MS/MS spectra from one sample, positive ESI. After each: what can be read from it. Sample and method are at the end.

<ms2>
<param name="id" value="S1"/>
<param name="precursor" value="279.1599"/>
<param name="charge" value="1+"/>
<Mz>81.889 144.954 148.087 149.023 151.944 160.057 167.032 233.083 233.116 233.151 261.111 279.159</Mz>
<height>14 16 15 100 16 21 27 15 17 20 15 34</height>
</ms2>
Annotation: The ion is C16H23O4+. Likely class: Benzene and substituted derivatives. A better scan would help confirm this. Confidence 0.94. RT = 16 s.
Annotated peaks: 279.159 = precursor; 233.116 = C14H17O3+; 167.032 = C8H7O4+; 149.023 = C8H5O3+
Candidates for C16H22O4 [M+H]+, with the chance of each: Diisobutyl phthalate, CC(C)COC(=O)c1ccccc1C(=O)OCC(C)C 5%; Octyl hydrogen phthalate, CCCCCCCCOC(=O)c1ccccc1C(=O)O 4%; Dibutyl phthalate, CCCCOC(=O)c1ccccc1C(=O)OCCCC 4%; 2-Methyl butyl propyl phthalate, CCCOC(=O)c1ccccc1C(=O)OCC(C)CC 3%; 4-octoxycarbonylbenzoic acid, CCCCCCCCOC(=O)c1ccc(C(=O)O)cc1 3%; none of these 81%

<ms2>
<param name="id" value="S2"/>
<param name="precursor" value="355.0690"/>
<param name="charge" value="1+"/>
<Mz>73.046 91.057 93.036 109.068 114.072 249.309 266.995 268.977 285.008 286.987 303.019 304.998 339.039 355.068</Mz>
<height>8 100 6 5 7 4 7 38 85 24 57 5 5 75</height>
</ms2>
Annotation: Reads as siloxane background ion. A better scan would help confirm this. Confidence 0.93. RT = 17 s

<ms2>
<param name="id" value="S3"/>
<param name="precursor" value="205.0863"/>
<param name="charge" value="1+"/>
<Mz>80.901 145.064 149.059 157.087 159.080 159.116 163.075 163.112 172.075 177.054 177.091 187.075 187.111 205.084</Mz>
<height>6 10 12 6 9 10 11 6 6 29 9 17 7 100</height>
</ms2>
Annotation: The ion is C12H13O3+. A better scan would help confirm this. Confidence 0.93. RT = 21 s.
Annotated peaks: 205.084 = precursor; 187.075 = C12H11O2+; 177.091 = C11H13O2+; 177.054 = C10H9O3+; 163.075 = C10H11O2+; 159.080 = C11H11O+; 149.059 = C9H9O2+; 145.064 = C10H9O+

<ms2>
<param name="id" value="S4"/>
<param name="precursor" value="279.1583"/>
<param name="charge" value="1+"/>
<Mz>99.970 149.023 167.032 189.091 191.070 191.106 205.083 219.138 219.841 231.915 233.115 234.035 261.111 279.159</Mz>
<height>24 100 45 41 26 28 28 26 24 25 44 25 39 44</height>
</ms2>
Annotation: Best ion formula, uncertain: C16H23O4+. RT = 26 s

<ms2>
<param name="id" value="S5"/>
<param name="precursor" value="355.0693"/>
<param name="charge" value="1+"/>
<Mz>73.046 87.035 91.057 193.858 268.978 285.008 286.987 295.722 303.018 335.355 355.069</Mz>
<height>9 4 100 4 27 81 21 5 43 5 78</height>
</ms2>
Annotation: Reads as siloxane background ion. Confidence 0.95. RT = 30 s

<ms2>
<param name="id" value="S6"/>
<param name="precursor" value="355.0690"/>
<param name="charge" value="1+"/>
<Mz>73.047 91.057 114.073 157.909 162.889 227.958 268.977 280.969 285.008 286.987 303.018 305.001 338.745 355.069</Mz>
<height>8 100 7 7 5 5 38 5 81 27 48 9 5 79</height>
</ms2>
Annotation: Reads as siloxane background ion. A better scan would help confirm this. Confidence 0.93. RT = 31 s

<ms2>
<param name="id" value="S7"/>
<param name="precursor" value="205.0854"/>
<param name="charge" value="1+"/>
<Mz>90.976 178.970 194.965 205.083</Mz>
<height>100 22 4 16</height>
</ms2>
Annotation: The ion is C12H13O3+. A better scan would help confirm this. Some main peaks are unassigned, so the spectrum may be mixed. RT = 33 s

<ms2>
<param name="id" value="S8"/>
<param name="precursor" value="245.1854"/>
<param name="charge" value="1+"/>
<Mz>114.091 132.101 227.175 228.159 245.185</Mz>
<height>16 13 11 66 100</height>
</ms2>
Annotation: Likely N-(6-aminohexanoyl)-6-aminohexanoic acid, NCCCCCC(=O)NCCCCCC(=O)O (C12H24N2O3, [M+H]+). Likely class: Fatty Acyls. Confidence 0.74. RT = 45 s.
Annotated peaks: 245.185 = precursor; 228.159 = C12H22NO3+; 227.175 = C12H23N2O2+; 132.101 = C6H14NO2+; 114.091 = C6H12NO+
Candidates for C12H24N2O3 [M+H]+, with the chance of each: N-(6-aminohexanoyl)-6-aminohexanoic acid, NCCCCCC(=O)NCCCCCC(=O)O 74%; none of these 26%

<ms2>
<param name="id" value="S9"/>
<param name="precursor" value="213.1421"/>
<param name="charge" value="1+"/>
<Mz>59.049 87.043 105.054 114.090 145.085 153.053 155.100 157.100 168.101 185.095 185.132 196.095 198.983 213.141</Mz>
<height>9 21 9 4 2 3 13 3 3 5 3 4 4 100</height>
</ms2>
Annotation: Unassigned. RT = 48 s

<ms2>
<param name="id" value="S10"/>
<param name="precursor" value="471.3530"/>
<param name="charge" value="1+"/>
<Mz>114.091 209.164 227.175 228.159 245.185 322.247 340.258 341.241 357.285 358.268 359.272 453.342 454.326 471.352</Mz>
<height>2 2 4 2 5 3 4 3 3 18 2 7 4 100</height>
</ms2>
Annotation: [M+H]+ of C24H46N4O5; best candidate, uncertain: NCCCCCC(=O)NCCCCCC(=O)NCCCCCC(=O)NCCCCCC(=O)O. Confidence 0.67. RT = 52 s.
Annotated peaks: 471.352 = precursor; 454.326 = C24H44N3O5+; 453.342 = C24H45N4O4+; 358.268 = C18H36N3O4+; 357.285 = C18H37N4O3+; 340.258 = C18H34N3O3+; 322.247 = C18H32N3O2+; 245.185 = C12H25N2O3+; 228.159 = C12H22NO3+; 227.175 = C12H23N2O2+; 209.164 = C12H21N2O+; 114.091 = C6H12NO+
Candidates for C24H46N4O5 [M+H]+, with the chance of each: NCCCCCC(=O)NCCCCCC(=O)NCCCCCC(=O)NCCCCCC(=O)O 67%; none of these 33%

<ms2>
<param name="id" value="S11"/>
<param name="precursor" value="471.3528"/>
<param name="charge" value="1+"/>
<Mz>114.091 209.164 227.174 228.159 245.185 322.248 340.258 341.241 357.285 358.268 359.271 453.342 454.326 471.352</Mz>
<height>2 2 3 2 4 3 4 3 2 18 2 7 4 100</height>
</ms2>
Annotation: [M+H]+ of C24H46N4O5; best candidate, uncertain: NCCCCCC(=O)NCCCCCC(=O)NCCCCCC(=O)NCCCCCC(=O)O. Confidence 0.67. RT = 53 s.
Annotated peaks: 471.352 = precursor; 454.326 = C24H44N3O5+; 453.342 = C24H45N4O4+; 358.268 = C18H36N3O4+; 357.285 = C18H37N4O3+; 341.241 = C18H33N2O4+; 340.258 = C18H34N3O3+; 322.248 = C18H32N3O2+; 245.185 = C12H25N2O3+; 228.159 = C12H22NO3+; 227.174 = C12H23N2O2+; 209.164 = C12H21N2O+; 114.091 = C6H12NO+
Candidates for C24H46N4O5 [M+H]+, with the chance of each: NCCCCCC(=O)NCCCCCC(=O)NCCCCCC(=O)NCCCCCC(=O)O 67%; none of these 33%

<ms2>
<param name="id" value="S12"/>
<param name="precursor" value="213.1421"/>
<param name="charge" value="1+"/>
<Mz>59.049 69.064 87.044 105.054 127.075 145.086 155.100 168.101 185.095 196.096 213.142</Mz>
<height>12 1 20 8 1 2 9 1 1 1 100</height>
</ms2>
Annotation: No annotation. RT = 56 s

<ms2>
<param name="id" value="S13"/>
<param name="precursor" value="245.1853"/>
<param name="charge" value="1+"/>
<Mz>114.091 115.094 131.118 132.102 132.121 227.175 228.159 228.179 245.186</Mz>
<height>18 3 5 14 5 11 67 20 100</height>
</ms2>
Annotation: Likely N-(6-aminohexanoyl)-6-aminohexanoic acid, NCCCCCC(=O)NCCCCCC(=O)O (C12H24N2O3, [M+H]+). Likely class: Fatty Acyls. Confidence 0.72. RT = 57 s.
Annotated peaks: 245.186 = precursor; 228.159 = C12H22NO3+; 227.175 = C12H23N2O2+; 132.102 = C6H14NO2+; 131.118 = C6H15N2O+; 114.091 = C6H12NO+
Candidates for C12H24N2O3 [M+H]+, with the chance of each: N-(6-aminohexanoyl)-6-aminohexanoic acid, NCCCCCC(=O)NCCCCCC(=O)O 72%; none of these 28%

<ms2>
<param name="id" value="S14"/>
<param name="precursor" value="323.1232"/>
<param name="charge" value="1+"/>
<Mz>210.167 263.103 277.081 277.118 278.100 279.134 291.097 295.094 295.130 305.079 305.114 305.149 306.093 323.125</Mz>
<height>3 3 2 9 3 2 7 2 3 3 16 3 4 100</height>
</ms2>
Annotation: Precursor loses CH4O to 291.097, CH3NO to 278.100, CH2O2 to 277.118, C2H6O to 277.081. RT = 58 s

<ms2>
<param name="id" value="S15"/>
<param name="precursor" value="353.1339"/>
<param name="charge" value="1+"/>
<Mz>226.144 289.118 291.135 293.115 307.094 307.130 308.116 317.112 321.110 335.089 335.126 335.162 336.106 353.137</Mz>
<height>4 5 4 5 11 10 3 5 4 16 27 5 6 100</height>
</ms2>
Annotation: Precursor loses NH3 to 336.106, 2 H2O to 317.112, CH2O2 + H2O to 289.118. RT = 61 s

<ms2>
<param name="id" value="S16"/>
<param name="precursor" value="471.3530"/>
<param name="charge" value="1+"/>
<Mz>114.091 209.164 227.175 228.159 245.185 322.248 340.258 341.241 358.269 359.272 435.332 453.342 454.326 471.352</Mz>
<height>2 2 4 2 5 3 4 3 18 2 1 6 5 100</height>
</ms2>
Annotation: [M+H]+ of C24H46N4O5; best candidate, uncertain: NCCCCCC(=O)NCCCCCC(=O)NCCCCCC(=O)NCCCCCC(=O)O. Confidence 0.67. RT = 63 s.
Annotated peaks: 471.352 = precursor; 454.326 = C24H44N3O5+; 453.342 = C24H45N4O4+; 435.332 = C24H43N4O3+; 358.269 = C18H36N3O4+; 341.241 = C18H33N2O4+; 340.258 = C18H34N3O3+; 322.248 = C18H32N3O2+; 245.185 = C12H25N2O3+; 228.159 = C12H22NO3+; 227.175 = C12H23N2O2+; 209.164 = C12H21N2O+; 114.091 = C6H12NO+
Candidates for C24H46N4O5 [M+H]+, with the chance of each: NCCCCCC(=O)NCCCCCC(=O)NCCCCCC(=O)NCCCCCC(=O)O 67%; none of these 33%

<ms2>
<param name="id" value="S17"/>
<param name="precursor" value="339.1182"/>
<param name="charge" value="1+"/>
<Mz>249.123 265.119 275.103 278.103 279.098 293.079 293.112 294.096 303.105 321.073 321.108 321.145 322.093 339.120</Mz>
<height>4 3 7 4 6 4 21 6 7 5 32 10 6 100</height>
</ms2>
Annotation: Precursor loses CH3NO to 294.096, CH2O2 to 293.112. RT = 70 s

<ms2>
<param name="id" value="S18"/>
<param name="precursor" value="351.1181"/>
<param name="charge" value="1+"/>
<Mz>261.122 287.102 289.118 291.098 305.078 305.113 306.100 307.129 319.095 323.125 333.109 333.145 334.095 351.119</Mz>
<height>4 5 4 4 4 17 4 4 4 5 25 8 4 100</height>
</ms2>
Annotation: Precursor loses CH2O2 to 305.113, CH2O2 + H2O to 287.102. RT = 70 s

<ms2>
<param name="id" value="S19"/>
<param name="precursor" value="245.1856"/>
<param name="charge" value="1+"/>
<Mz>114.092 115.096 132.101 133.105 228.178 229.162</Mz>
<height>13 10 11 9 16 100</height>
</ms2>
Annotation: The ion is C12H25N2O3+. A better scan would help confirm this. Some main peaks are unassigned, so the spectrum may be mixed. RT = 72 s

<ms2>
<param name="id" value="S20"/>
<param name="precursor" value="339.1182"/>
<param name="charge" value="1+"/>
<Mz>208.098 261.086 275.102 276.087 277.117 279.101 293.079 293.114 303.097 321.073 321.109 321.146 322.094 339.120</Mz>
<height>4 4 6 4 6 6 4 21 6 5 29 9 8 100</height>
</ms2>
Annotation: Precursor loses 2 H2O to 303.097, CH2O2 + H2O to 275.102. RT = 72 s

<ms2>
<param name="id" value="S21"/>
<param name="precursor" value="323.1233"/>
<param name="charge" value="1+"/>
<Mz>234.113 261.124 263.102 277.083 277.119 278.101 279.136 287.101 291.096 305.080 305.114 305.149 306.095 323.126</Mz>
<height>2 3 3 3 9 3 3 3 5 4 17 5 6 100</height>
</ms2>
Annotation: Precursor loses NH3 to 306.095, CH4O to 291.096, 2 H2O to 287.101, CH2O2 to 277.119. RT = 72 s

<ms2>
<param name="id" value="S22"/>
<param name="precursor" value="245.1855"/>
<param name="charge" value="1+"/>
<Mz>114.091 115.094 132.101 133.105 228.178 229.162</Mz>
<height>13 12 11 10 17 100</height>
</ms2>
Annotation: The ion is C12H25N2O3+. A better scan would help confirm this. Some main peaks are unassigned, so the spectrum may be mixed. RT = 73 s

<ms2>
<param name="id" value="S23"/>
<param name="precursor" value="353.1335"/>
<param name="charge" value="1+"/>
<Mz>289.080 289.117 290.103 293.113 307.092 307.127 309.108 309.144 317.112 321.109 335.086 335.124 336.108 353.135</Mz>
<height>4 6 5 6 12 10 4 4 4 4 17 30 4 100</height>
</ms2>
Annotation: Precursor loses CH2O2 to 307.127, C2H6O to 307.092, C2H4O2 to 293.113, CH2O2 + H2O to 289.117. RT = 74 s

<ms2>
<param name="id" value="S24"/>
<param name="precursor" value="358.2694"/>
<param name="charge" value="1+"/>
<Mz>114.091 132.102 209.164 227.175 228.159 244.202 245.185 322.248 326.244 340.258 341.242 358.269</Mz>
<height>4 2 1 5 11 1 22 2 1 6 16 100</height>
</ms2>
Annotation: Likely 6-[6-(6-aminohexanoylamino)hexanoylamino]hexanoic acid, NCCCCCC(=O)NCCCCCC(=O)NCCCCCC(=O)O (C18H35N3O4, [M+H]+). Confidence 0.78. RT = 75 s.
Annotated peaks: 358.269 = precursor; 341.242 = C18H33N2O4+; 340.258 = C18H34N3O3+; 326.244 = C17H32N3O3+; 322.248 = C18H32N3O2+; 245.185 = C12H25N2O3+; 244.202 = C12H26N3O2+; 228.159 = C12H22NO3+; 227.175 = C12H23N2O2+; 209.164 = C12H21N2O+; 132.102 = C6H14NO2+; 114.091 = C6H12NO+
Candidates for C18H35N3O4 [M+H]+, with the chance of each: 6-[6-(6-aminohexanoylamino)hexanoylamino]hexanoic acid, NCCCCCC(=O)NCCCCCC(=O)NCCCCCC(=O)O 78%; none of these 22%

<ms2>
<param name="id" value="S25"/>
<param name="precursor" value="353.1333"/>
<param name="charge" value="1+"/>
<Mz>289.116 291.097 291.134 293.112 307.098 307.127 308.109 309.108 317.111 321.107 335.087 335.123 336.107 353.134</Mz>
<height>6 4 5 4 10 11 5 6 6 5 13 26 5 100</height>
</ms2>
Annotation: Best ion formula, uncertain: C16H21N2O7+. A better scan would help confirm this. Confidence 0.80. RT = 78 s.
Annotated peaks: 353.134 = precursor; 336.107 = C16H18NO7+; 335.123 = C16H19N2O6+; 321.107 = C15H17N2O6+; 317.111 = C16H17N2O5+; 309.108 = C14H17N2O6+; 307.127 = C15H19N2O5+; 293.112 = C14H17N2O5+; 291.134 = C15H19N2O4+; 291.097 = C14H15N2O5+; 289.116 = C15H17N2O4+

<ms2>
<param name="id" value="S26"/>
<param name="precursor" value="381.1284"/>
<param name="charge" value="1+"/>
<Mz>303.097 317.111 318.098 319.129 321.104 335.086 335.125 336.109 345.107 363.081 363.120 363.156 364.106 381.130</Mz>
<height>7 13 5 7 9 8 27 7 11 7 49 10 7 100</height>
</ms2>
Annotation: Reads as metal adduct ion. Confidence 0.64. RT = 78 s

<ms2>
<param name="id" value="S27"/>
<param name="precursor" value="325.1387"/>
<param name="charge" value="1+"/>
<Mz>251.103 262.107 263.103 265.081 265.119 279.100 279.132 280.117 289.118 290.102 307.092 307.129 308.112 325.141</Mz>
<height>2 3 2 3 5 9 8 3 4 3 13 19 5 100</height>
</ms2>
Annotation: Precursor loses NH3 to 308.112, H2O to 307.129, 2 H2O to 289.118, CH3NO to 280.117. RT = 82 s

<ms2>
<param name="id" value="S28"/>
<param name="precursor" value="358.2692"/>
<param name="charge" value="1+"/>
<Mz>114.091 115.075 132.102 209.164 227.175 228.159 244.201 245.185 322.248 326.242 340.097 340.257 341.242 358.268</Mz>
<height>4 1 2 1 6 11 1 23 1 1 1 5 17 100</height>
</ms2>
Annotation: Likely 6-[6-(6-aminohexanoylamino)hexanoylamino]hexanoic acid, NCCCCCC(=O)NCCCCCC(=O)NCCCCCC(=O)O (C18H35N3O4, [M+H]+). Confidence 0.77. RT = 89 s.
Annotated peaks: 358.268 = precursor; 341.242 = C18H33N2O4+; 340.257 = C18H34N3O3+; 326.242 = C17H32N3O3+; 322.248 = C18H32N3O2+; 245.185 = C12H25N2O3+; 244.201 = C12H26N3O2+; 228.159 = C12H22NO3+; 227.175 = C12H23N2O2+; 209.164 = C12H21N2O+; 132.102 = C6H14NO2+; 115.075 = C6H11O2+; 114.091 = C6H12NO+
Candidates for C18H35N3O4 [M+H]+, with the chance of each: 6-[6-(6-aminohexanoylamino)hexanoylamino]hexanoic acid, NCCCCCC(=O)NCCCCCC(=O)NCCCCCC(=O)O 77%; none of these 23%

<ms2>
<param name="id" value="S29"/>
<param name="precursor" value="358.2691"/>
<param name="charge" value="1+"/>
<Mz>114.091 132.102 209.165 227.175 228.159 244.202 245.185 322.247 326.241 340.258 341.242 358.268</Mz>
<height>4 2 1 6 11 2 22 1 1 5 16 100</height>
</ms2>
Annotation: Likely 6-[6-(6-aminohexanoylamino)hexanoylamino]hexanoic acid, NCCCCCC(=O)NCCCCCC(=O)NCCCCCC(=O)O (C18H35N3O4, [M+H]+). Confidence 0.77. RT = 90 s.
Annotated peaks: 358.268 = precursor; 341.242 = C18H33N2O4+; 340.258 = C18H34N3O3+; 326.241 = C17H32N3O3+; 322.247 = C18H32N3O2+; 245.185 = C12H25N2O3+; 244.202 = C12H26N3O2+; 228.159 = C12H22NO3+; 227.175 = C12H23N2O2+; 209.165 = C12H21N2O+; 132.102 = C6H14NO2+; 114.091 = C6H12NO+
Candidates for C18H35N3O4 [M+H]+, with the chance of each: 6-[6-(6-aminohexanoylamino)hexanoylamino]hexanoic acid, NCCCCCC(=O)NCCCCCC(=O)NCCCCCC(=O)O 77%; none of these 23%

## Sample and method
Source given for the study: environmental samples
Acquired on: Q Exactive
Study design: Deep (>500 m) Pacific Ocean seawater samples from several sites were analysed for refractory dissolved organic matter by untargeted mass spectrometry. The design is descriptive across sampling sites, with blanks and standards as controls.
Sample metadata: setting: GOSHIP cruise, Pacific, deep water (>500 m); material: deep seawater dissolved organic matter
Study: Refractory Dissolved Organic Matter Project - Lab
